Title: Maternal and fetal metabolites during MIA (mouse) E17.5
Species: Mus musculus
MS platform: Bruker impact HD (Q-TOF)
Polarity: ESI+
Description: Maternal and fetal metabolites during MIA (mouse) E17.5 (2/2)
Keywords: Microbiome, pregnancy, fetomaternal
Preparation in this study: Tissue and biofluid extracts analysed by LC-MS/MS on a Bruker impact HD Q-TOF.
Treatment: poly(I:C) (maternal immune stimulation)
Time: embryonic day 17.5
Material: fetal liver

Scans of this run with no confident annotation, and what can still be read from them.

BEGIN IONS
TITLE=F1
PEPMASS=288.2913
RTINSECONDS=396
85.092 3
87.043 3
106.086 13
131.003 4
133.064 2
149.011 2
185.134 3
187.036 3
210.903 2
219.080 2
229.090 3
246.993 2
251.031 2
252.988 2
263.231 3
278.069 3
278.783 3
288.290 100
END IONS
Best ion formula, uncertain: C17H38NO2+.

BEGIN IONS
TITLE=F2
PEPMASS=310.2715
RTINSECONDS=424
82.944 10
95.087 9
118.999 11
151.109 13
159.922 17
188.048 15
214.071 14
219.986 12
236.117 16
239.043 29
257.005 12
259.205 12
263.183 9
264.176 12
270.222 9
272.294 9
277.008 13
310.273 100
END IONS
Best ion formula, uncertain: C17H37NNaO2+. Another ion of the same compound would help confirm this. Much of the strong signal is not assigned to this ion.

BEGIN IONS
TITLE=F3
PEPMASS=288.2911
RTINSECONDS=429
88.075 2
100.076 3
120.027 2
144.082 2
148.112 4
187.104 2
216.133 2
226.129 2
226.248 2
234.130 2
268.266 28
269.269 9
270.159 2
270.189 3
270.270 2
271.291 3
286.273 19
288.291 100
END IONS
Fragment formulas: 100.076 C5H10NO+, 88.075 C4H10NO+. Best ion formula, uncertain: C17H38NO2+.

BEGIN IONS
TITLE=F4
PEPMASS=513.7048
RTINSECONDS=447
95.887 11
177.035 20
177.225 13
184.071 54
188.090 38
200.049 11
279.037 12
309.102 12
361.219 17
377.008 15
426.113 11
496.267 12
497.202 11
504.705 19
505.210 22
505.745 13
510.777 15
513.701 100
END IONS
No confident formula. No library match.

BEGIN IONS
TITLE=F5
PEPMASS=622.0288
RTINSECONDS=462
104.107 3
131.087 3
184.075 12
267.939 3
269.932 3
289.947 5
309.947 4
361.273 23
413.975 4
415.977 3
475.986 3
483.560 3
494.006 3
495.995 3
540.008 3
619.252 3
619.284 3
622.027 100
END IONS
Fragments with one fitting formula: 131.087 C10H11+, 104.107 C5H14NO+. No confident formula. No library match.

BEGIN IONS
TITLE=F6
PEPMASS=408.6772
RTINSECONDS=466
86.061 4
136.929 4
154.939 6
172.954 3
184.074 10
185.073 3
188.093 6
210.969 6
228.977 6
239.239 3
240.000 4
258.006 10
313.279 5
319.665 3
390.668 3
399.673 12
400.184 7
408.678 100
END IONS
Precursor loses H2O to 390.668. Fragments with one fitting formula: 86.061 C4H8NO+. No confident formula. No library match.

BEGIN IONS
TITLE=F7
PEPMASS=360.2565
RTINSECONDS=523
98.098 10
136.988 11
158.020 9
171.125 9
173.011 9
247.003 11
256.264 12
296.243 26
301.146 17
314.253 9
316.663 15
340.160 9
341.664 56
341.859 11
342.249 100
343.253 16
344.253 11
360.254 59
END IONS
Fragments with one fitting formula: 98.098 C6H12N+. No confident formula. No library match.

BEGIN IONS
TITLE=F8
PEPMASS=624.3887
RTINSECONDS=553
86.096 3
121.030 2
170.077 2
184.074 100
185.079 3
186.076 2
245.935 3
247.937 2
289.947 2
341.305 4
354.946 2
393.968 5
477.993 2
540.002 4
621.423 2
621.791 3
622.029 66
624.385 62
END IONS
Main product ions: 341.305 C21H41O3+, 184.074 C5H15NO4P+. A weak lead: PC 22:1;O2, C30H58NO10P, [M+H]+. Confidence 0.69.

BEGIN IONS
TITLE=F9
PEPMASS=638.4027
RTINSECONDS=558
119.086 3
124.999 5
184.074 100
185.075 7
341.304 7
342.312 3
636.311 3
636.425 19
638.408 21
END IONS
Fragment formulas: 341.304 C21H41O3+, 124.999 C2H6O4P+. A weak lead: PC 23:1;O2, C31H60NO10P, [M+H]+. Confidence 0.81.

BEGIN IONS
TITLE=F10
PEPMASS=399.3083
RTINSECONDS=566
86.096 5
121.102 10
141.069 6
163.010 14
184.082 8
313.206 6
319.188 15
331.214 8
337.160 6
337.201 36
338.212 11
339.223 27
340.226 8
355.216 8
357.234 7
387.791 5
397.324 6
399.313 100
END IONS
Fragments with one fitting formula: 121.102 C9H13+, 86.096 C5H12N+. No confident formula. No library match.

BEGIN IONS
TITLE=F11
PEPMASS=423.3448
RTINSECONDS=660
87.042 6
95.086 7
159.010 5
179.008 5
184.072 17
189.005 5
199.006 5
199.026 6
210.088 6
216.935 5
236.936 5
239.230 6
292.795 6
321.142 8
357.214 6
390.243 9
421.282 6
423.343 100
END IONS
Fragments with one fitting formula: 95.086 C7H11+. No confident formula. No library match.

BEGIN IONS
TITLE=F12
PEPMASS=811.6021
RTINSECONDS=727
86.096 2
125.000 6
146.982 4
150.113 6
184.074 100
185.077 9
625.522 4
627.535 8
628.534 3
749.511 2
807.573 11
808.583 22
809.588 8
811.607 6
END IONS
Likely the lipid PC 38:4 (C46H84NO8P, [M+H]+). What was isolated is the M+1 isotope of that ion. Confidence 0.82.

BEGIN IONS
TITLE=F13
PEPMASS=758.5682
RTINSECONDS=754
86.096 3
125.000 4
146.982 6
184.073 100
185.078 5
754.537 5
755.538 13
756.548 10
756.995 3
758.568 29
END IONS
A weak lead: PC 34:2, C42H80NO8P, [M+H]+. Confidence 0.52.

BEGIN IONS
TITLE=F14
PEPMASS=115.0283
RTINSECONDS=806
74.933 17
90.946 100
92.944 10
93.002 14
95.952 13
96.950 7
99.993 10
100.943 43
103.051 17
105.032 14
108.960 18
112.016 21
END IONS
Reads as inorganic or metal-containing ion. This scan alone may not settle the call. Confidence 0.53.

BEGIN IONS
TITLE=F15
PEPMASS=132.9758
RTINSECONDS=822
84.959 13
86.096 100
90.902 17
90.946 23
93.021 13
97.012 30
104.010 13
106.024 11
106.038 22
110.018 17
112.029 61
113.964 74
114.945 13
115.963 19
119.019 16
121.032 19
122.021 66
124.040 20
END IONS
No confident formula. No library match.

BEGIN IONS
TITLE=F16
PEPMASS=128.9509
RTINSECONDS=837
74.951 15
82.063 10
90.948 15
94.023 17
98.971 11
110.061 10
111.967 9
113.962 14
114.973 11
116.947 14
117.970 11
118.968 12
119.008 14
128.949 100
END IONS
Best ion formula, uncertain: C2H3Cl2O2+. This scan alone may not settle the call.
